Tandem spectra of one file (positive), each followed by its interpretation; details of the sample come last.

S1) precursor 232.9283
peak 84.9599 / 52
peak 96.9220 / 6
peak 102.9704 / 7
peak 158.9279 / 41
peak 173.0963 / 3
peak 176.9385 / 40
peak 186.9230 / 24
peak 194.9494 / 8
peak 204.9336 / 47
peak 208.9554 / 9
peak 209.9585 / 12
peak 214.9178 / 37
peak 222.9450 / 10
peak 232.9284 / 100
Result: Reads as inorganic or metal-containing ion. Eluted at 0.6 min.

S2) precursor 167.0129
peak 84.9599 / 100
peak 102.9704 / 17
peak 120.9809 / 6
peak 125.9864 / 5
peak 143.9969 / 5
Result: Reads as inorganic or metal-containing ion. Eluted at 0.6 min.

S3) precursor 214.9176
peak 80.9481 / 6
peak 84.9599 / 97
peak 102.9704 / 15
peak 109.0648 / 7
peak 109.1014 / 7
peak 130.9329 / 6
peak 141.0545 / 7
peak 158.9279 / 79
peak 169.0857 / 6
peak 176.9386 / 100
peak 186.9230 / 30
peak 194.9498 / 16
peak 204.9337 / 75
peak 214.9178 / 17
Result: Reads as inorganic or metal-containing ion. Eluted at 0.6 min.

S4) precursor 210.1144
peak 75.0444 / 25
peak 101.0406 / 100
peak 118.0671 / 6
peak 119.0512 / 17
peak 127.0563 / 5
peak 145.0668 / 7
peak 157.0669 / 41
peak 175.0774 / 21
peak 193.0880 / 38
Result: Ion formula probably C11H16NO3+. Much of the strong signal is not assigned to this ion. Eluted at 0.7 min.

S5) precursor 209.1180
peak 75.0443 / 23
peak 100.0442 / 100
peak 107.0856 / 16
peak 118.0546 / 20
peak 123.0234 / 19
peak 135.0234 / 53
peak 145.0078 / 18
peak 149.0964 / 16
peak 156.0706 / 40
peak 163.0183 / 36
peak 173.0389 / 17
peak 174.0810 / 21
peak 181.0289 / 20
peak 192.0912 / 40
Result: Ion formula probably C12H17O3+. May be an in-source fragment. Much of the strong signal is not assigned to this ion. Eluted at 0.7 min.

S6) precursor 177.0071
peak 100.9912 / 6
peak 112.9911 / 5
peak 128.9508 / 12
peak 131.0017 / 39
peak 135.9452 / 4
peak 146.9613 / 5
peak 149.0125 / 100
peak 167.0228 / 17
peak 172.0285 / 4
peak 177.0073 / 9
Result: Probably not a sample metabolite as such: calcium adduct ion, CaC4H9O5+. Eluted at 0.7 min.

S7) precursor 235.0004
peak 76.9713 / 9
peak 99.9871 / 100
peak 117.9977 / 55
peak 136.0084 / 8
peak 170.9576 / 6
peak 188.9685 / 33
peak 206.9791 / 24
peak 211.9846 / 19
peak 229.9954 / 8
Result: Reads as inorganic or metal-containing ion. Eluted at 0.9 min.

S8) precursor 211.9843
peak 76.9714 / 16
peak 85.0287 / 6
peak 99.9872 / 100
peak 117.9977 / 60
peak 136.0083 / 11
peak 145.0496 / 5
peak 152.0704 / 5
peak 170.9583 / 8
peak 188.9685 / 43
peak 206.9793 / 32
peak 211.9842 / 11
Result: No formula scored well. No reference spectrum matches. Eluted at 1.0 min.

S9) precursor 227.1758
peak 83.0858 / 5 "C6H11+"
peak 90.9768 / 36
peak 100.1122 / 100 "C6H14N+"
peak 209.1652 / 36 "C12H21N2O+"
peak 227.1758 / 49 "C12H23N2O2+ precursor"
Result: [M+H]+ of C12H22N2O2; best candidate, uncertain: 1,8-diazacyclotetradecane-2,7-dione, O=C1CCCCC(=O)NCCCCCCN1. Eluted at 6.6 min.
Candidates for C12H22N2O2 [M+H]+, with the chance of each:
- 1,8-diazacyclotetradecane-2,7-dione, O=C1CCCCC(=O)NCCCCCCN1, p=0.65
- other, p=0.35

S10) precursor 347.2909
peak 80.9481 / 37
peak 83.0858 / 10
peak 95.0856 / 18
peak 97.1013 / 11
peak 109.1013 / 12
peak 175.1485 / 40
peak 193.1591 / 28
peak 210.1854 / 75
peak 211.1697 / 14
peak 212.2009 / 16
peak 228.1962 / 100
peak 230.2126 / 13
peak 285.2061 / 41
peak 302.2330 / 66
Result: Neutral losses: C2H7N to 302.2330. Fragments with one fitting formula: 109.1013 C8H13+, 97.1013 C7H13+, 95.0856 C7H11+, 83.0858 C6H11+. Tentative formulas, best first: C18H39N2O4+, score 0.09. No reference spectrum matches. Eluted at 7.5 min.

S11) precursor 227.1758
peak 90.9768 / 58
peak 100.1122 / 100 "C6H14N+"
peak 158.9646 / 5
peak 209.1659 / 33 "C12H21N2O+"
peak 227.1758 / 50 "C12H23N2O2+ precursor"
Result: [M+H]+ of C12H22N2O2; best candidate, uncertain: 1,8-diazacyclotetradecane-2,7-dione, O=C1CCCCC(=O)NCCCCCCN1. Eluted at 8.6 min.
Candidates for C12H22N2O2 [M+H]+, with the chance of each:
- 1,8-diazacyclotetradecane-2,7-dione, O=C1CCCCC(=O)NCCCCCCN1, p=0.65
- other, p=0.35

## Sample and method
MS platform: Q Exactive
Study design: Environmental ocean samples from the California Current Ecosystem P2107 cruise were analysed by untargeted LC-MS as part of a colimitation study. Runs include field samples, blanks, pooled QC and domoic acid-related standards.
Material: domoic acid G
Run type: standard
Method: Q Exactive
Title: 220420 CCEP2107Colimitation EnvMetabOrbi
